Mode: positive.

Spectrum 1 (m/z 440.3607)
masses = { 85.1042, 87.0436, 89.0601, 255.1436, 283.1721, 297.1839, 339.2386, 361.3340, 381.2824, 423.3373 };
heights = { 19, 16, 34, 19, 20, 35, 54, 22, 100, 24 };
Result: Mass differences fit NH3 to 423.3373. Small ions: 89.0601 C4H9O2+, 87.0436 C4H7O2+. Commonly read as 89.0601 (polyethylene glycol unit), though other structures fit. Retention 808 s.

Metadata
Source given for the study: unidentified soil organisms
Mass spectrometer: TripleTOF 5600
Study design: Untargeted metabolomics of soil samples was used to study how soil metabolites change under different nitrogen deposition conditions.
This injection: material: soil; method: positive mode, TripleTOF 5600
Dataset: Nitrogen deposition soil samples
